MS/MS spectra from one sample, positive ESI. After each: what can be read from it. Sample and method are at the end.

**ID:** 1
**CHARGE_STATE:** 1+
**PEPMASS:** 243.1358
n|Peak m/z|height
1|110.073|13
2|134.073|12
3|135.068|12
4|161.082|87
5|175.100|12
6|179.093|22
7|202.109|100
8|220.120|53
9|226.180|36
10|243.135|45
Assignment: Composition C12H15N6+; not identified further. This ion alone may not settle the call. Retention 412 s.

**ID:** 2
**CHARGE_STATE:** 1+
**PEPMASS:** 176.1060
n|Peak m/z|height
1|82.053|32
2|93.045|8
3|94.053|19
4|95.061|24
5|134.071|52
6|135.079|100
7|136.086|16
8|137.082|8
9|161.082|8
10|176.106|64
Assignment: Tentative composition C11H14NO+. A better scan would help confirm this. Retention 412 s.

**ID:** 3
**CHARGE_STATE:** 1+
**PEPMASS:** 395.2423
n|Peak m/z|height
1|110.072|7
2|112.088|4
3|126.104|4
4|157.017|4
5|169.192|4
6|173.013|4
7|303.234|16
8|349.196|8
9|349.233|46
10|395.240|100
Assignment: Tentative composition C20H36NaO6+. A better scan would help confirm this. Retention 413 s.

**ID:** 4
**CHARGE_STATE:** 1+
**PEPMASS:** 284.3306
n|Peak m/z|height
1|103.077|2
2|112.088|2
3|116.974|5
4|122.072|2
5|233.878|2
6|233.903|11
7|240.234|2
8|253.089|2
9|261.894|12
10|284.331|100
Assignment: No formula scored well. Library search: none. Retention 413 s.

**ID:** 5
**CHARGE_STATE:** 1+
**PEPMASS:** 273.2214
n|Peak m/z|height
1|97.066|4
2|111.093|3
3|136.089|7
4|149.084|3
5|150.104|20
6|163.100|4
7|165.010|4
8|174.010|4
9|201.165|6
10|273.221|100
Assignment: Tentative composition C19H29O+. A better scan would help confirm this. Retention 413 s.

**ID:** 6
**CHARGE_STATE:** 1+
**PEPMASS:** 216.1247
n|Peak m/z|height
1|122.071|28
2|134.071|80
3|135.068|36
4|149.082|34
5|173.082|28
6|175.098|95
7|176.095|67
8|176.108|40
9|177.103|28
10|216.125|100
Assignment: Composition C11H14N5+; not identified further. A better scan would help confirm this. Retention 414 s.

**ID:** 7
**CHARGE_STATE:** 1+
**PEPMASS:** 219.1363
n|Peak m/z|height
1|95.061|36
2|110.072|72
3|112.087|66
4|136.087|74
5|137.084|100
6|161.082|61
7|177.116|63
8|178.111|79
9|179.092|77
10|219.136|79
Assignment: Composition C10H15N6+; not identified further. Retention 414 s.

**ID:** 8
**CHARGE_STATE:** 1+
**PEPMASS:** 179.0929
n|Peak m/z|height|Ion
1|95.061|21|C5H7N2+ loss of C3H4N2O
2|97.076|13|C5H9N2+ loss of C3H2N2O
3|110.072|17|C5H8N3+ loss of C3H3NO
4|112.087|13|C5H10N3+ loss of C3HNO
5|116.972|11|
6|122.071|11|C6H8N3+ loss of C2H3NO
7|136.087|18|C7H10N3+ loss of HNCO
8|137.082|100|C6H9N4+ loss of C2H2O
9|138.102|21|
10|179.093|22|C8H11N4O+ precursor
Assignment: C8H11N4O+; most likely C8H10N4O as [M+H]+. No structure assigned. Confidence 0.83. Retention 415 s.

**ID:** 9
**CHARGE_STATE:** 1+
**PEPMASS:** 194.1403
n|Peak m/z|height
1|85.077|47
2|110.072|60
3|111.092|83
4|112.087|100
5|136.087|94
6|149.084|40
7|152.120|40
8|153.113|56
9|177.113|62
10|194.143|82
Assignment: Precursor loses NH3 to 177.113. Formula candidates: C9H16N5+ (57% of fragment height). If right, neutral C9H15N5, [M+H]+. Under C9H16N5+: main product ions: 153.113 C7H13N4+, 136.087 C7H10N3+, 112.087 C5H10N3+, 111.092 C6H11N2+, 110.072 C5H8N3+, 85.077 C4H9N2+. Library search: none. Retention 416 s.

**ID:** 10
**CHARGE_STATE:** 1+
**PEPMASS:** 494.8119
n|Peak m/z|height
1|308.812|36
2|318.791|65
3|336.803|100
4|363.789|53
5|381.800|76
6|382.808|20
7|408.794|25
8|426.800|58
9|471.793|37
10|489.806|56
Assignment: Reads as inorganic or metal-containing ion. Confidence 0.80. Retention 417 s.

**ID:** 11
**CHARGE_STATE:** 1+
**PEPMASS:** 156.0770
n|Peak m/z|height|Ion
1|87.056|12|C3H7N2O+ loss of C3H3NO
2|97.076|16|C5H9N2+ loss of CHNO2
3|98.097|10|
4|110.072|100|C5H8N3+ loss of CH2O2
5|111.092|14|
6|112.087|9|C5H10N3+ loss of CO2
7|114.103|15|
8|138.102|7|
9|139.123|7|
10|140.120|7|
Assignment: Tentatively histidine, NC(Cc1c[nH]cn1)C(=O)O (C6H9N3O2, [M+H]+). Confidence 0.54. Retention 417 s.
Ranked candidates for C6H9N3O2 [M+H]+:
histidine, NC(Cc1c[nH]cn1)C(=O)O: 54%
something else: 46%

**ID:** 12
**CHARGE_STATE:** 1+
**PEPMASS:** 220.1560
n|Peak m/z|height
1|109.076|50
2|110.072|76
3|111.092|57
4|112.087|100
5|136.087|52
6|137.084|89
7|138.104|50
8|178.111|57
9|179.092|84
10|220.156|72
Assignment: Composition C11H18N5+; not identified further. This ion alone may not settle the call. Retention 417 s.

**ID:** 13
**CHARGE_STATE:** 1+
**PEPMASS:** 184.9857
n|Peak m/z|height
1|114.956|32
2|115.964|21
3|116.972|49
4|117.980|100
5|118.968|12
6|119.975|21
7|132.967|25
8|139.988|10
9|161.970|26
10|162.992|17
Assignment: Reads as inorganic or metal-containing ion. Confidence 0.80. Retention 418 s.

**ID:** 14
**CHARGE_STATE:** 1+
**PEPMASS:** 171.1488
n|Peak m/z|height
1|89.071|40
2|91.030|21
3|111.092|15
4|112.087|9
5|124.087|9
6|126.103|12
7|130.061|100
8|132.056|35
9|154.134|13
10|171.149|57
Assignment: Tentative composition C9H19N2O+. A better scan would help confirm this. Much of the strong signal is not assigned to this ion. Retention 418 s.

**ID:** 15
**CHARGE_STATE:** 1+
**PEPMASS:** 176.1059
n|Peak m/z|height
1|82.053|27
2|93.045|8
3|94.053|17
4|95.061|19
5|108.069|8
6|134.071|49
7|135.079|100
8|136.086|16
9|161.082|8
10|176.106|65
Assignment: Small ions: 134.071 C7H8N3+. No formula scored well. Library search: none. Retention 418 s.

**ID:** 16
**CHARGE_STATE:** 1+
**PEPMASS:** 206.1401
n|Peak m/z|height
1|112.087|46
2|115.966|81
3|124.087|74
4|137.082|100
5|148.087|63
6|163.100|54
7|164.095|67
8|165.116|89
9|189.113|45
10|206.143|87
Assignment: Precursor loses NH3 to 189.113. Small ions: 148.087 C8H10N3+, 137.082 C6H9N4+, 124.087 C6H10N3+, 112.087 C5H10N3+. No formula scored well. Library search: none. Retention 418 s.

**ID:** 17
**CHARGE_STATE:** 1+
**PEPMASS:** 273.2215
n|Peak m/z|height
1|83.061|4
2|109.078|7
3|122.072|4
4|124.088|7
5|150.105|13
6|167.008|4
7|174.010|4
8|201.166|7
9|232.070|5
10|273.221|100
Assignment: Tentative composition C19H29O+. A better scan would help confirm this. Retention 419 s.

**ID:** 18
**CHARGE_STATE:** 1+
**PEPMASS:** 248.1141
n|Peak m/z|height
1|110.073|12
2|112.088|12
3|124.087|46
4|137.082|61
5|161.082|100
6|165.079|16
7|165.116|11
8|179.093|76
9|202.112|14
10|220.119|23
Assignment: Precursor loses CO to 220.119. Formula candidates: C11H14N5O2+ (69% of fragment height). If right, neutral C11H13N5O2, [M+H]+. Under C11H14N5O2+: fragment formulas: 220.119 C10H14N5O+, 179.093 C8H11N4O+, 161.082 C8H9N4+, 137.082 C6H9N4+, 124.087 C6H10N3+. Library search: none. Retention 419 s.

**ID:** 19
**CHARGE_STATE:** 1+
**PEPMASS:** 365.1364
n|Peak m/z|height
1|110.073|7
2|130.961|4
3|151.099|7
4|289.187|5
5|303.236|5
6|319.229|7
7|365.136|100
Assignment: Tentative composition C20H22NaO5+. A better scan would help confirm this. Retention 420 s.

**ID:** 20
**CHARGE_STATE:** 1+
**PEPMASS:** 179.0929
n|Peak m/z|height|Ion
1|95.061|24|C5H7N2+ loss of C3H4N2O
2|97.076|12|C5H9N2+ loss of C3H2N2O
3|110.072|17|C5H8N3+ loss of C3H3NO
4|112.087|11|C5H10N3+ loss of C3HNO
5|116.972|12|
6|136.087|18|C7H10N3+ loss of HNCO
7|137.082|100|C6H9N4+ loss of C2H2O
8|138.102|19|
9|139.098|10|
10|179.093|23|C8H11N4O+ precursor
Assignment: C8H11N4O+; most likely C8H10N4O as [M+H]+. No structure assigned. Confidence 0.83. Retention 421 s.

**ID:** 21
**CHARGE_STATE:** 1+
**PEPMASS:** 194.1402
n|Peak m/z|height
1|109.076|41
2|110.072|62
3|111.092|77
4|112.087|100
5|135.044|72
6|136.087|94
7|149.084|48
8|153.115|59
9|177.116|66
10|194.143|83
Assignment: Formula candidates: C9H16N5+ (64% of fragment height). If right, neutral C9H15N5, [M+H]+. Under C9H16N5+: fragment formulas: 136.087 C7H10N3+, 112.087 C5H10N3+, 111.092 C6H11N2+, 110.072 C5H8N3+, 109.076 C6H9N2+. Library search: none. Retention 422 s.

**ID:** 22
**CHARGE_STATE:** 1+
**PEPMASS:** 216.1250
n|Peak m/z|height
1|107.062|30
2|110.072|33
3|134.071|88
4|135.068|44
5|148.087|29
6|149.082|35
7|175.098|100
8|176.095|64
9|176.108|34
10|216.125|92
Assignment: Composition C11H14N5+; not identified further. A better scan would help confirm this. Retention 422 s.

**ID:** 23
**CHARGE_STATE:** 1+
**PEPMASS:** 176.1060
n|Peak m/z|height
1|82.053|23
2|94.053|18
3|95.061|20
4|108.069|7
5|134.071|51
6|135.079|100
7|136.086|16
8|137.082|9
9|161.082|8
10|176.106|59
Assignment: Tentative composition C11H14NO+. A better scan would help confirm this. Retention 424 s.

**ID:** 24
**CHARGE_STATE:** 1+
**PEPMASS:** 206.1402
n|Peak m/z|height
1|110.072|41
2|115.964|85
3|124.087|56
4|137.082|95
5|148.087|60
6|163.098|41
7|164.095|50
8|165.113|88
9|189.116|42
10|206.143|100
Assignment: Small ions: 165.113 C8H13N4+, 163.098 C8H11N4+, 148.087 C8H10N3+, 137.082 C6H9N4+, 124.087 C6H10N3+. No formula scored well. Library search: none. Retention 424 s.

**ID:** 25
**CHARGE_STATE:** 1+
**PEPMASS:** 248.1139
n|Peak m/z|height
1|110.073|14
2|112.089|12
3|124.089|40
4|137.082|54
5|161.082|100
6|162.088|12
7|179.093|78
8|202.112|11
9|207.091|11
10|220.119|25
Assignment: Precursor loses CO to 220.119. Formula candidates: C11H14N5O2+ (70% of fragment height). If right, neutral C11H13N5O2, [M+H]+. Under C11H14N5O2+: peaks explained: 220.119 C10H14N5O+, 179.093 C8H11N4O+, 161.082 C8H9N4+, 137.082 C6H9N4+. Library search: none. Retention 425 s.

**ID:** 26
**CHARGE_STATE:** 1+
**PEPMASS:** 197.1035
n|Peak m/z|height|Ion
1|110.072|100|C5H8N3+ loss of C3H5NO2
2|111.092|37|C6H11N2+ loss of C2H2N2O2
3|112.087|57|C5H10N3+ loss of C3H3NO2
4|113.083|34|C4H9N4+ loss of C4H4O2
5|137.082|45|C6H9N4+ loss of C2H4O2
6|138.102|29|C7H12N3+ loss of CHNO2
7|151.098|82|C7H11N4+ loss of CH2O2
8|155.093|41|C6H11N4O+ loss of C2H2O
9|179.093|60|C8H11N4O+ loss of H2O
10|197.106|27|
Assignment: C8H13N4O2+; most likely C8H12N4O2 as [M+H]+. No structure assigned. Confidence 0.84. Retention 426 s.
Ranked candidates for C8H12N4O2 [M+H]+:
2-acetamido-3-(1H-imidazol-5-yl)propanamide, CC(=O)NC(Cc1cnc[nH]1)C(N)=O: 9%
N-acetyl-2-amino-3-(1H-imidazol-5-yl)propanamide, CC(=O)NC(=O)C(N)Cc1cnc[nH]1: 6%
CC(=N)NC(Cc1cnc[nH]1)C(=O)O (in silico): 3%
something else: 82%

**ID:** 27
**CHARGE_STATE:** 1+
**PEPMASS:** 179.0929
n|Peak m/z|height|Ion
1|95.061|28|C5H7N2+ loss of C3H4N2O
2|97.076|17|C5H9N2+ loss of C3H2N2O
3|110.072|22|C5H8N3+ loss of C3H3NO
4|112.087|19|C5H10N3+ loss of C3HNO
5|122.071|14|C6H8N3+ loss of C2H3NO
6|136.087|26|C7H10N3+ loss of HNCO
7|137.082|100|C6H9N4+ loss of C2H2O
8|138.102|28|
9|139.098|17|
10|179.093|20|C8H11N4O+ precursor
Assignment: C8H11N4O+; most likely C8H10N4O as [M+H]+. No structure assigned. Confidence 0.83. Retention 427 s.

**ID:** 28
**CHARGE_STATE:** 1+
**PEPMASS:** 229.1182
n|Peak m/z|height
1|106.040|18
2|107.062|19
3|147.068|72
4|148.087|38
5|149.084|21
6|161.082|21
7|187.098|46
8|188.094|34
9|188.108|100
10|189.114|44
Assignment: Small ions: 161.082 C8H9N4+, 148.087 C8H10N3+. No formula scored well. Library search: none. Retention 427 s.

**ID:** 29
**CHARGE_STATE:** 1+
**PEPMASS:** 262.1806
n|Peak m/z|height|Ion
1|85.077|5|
2|98.072|7|
3|110.073|12|
4|111.093|7|
5|112.088|10|
6|136.089|10|C9H12O+•
7|149.083|6|C9H11NO+•
8|162.103|5|C11H14O+•
9|245.156|5|
10|262.180|100|C16H24NO2+ precursor
Assignment: Tentative composition C16H24NO2+. Confidence 0.81. Retention 429 s.

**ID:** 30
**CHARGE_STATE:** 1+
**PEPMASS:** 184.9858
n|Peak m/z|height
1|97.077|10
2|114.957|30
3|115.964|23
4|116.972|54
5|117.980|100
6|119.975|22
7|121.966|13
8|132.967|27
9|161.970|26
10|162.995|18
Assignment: Reads as inorganic or metal-containing ion. Confidence 0.80. Retention 430 s.

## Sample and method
Listed for the study as a whole: Homo sapiens, environmental samples
Acquired on: Orbitrap (Q-Exactive)
Preparation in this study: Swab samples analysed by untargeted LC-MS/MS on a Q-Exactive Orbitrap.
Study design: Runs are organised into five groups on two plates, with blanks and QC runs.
Material: swab
MassIVE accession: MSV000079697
